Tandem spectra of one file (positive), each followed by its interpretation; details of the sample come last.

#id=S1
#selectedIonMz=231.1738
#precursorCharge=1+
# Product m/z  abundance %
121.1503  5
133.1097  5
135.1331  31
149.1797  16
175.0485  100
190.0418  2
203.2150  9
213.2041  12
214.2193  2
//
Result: Composition C16H23O+; not identified further. This scan alone may not settle the call. Much of the strong signal is not assigned to this ion. Retention 809 s.

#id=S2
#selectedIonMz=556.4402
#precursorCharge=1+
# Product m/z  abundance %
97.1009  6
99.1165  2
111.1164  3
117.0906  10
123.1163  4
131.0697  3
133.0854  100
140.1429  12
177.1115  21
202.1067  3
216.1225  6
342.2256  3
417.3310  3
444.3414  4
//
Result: [M+NH4]+ of C28H58O9; a weak lead is Octaethylene glycol monododecyl ether, CCCCCCCCCCCCOCCOCCOCCOCCOCCOCCOCCOCCO or something close to it. Class: Organooxygen compounds. Retention 773 s.
Ranked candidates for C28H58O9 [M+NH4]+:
Octaethylene glycol monododecyl ether, CCCCCCCCCCCCOCCOCCOCCOCCOCCOCCOCCOCCO (0.40)
none of these (0.60)
Fragment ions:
m/z 97.1009 C7H13+
m/z 117.0906 C6H13O2+
m/z 123.1163 C9H15+
m/z 133.0854 C6H13O3+
m/z 177.1115 C8H17O4+
m/z 216.1225 C10H18NO4+

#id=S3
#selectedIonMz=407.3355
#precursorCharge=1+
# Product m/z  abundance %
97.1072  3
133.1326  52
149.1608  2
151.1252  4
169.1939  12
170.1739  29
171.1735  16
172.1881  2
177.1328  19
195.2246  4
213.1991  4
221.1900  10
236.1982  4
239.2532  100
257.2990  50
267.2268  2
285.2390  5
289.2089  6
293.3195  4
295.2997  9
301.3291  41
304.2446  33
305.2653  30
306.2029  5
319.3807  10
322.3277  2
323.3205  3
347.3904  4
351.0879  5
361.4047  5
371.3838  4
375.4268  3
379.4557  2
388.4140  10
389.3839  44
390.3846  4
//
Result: Low-mass fragments fit 169.1939 C12H25+, 133.1326 C6H17N2O+. Retention 838 s.

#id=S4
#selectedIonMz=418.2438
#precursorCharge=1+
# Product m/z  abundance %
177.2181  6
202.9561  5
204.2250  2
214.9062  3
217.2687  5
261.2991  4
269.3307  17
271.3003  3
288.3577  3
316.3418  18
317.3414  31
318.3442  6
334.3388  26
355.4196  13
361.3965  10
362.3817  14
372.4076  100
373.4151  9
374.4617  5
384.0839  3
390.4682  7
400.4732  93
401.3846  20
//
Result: Composition C21H32N5O4+; not identified further. This scan alone may not settle the call. Much of the strong signal is not assigned to this ion. Retention 911 s.

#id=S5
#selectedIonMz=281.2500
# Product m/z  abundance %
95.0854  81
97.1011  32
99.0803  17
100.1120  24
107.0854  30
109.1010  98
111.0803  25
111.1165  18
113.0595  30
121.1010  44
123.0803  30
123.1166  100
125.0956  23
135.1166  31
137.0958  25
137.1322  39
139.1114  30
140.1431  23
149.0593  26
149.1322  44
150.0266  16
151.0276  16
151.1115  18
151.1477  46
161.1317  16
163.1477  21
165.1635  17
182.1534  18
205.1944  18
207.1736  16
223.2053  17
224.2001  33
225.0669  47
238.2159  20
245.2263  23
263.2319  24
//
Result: Not annotated. Retention 859 s.

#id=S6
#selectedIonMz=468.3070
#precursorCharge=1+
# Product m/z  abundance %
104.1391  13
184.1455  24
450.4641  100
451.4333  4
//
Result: Ion formula probably C22H47NO7P+. Much of the strong signal is not assigned to this ion. Retention 897 s.

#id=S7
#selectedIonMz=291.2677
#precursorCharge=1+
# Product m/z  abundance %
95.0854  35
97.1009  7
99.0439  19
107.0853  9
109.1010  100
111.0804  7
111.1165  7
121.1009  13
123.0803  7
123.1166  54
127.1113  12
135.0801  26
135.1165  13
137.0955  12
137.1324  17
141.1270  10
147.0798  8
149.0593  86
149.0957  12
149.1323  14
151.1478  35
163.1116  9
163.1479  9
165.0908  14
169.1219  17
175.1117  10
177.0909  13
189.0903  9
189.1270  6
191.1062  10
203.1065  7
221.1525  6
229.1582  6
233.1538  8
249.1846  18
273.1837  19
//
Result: Ion formula probably C20H35O+. Retention 809 s.
Fragment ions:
m/z 95.0854 C7H11+
m/z 97.1009 C7H13+
m/z 107.0853 C8H11+
m/z 109.1010 C8H13+
m/z 111.0804 C7H11O+
m/z 111.1165 C8H15+
m/z 121.1009 C9H13+
m/z 123.0803 C8H11O+
m/z 123.1166 C9H15+
m/z 127.1113 C8H15O+
m/z 135.0801 C9H11O+
m/z 135.1165 C10H15+
m/z 137.0955 C9H13O+
m/z 137.1324 C10H17+
m/z 141.1270 C9H17O+
m/z 149.0957 C10H13O+
m/z 149.1323 C11H17+
m/z 151.1478 C11H19+
m/z 163.1116 C11H15O+
m/z 163.1479 C12H19+

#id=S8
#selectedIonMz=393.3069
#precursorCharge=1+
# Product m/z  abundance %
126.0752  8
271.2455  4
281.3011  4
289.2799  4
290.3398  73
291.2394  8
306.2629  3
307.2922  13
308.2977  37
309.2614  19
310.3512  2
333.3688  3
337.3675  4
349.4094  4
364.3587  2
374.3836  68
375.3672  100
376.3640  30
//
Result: Ion formula probably C21H42N2NaO3+. This scan alone may not settle the call. Much of the strong signal is not assigned to this ion. Retention 858 s.

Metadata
Organism or sample type: Homo sapiens
Acquired on: LTQ Orbitrap Velos
Time: 24 h
Material: primary human airway epithelial cells
Method: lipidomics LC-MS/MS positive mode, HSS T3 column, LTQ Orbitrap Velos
Treatment: icMERS-CoV infection
Data set: Primary human airway epithelial cells lipidome response to an icMERS coronavirus MHAE003
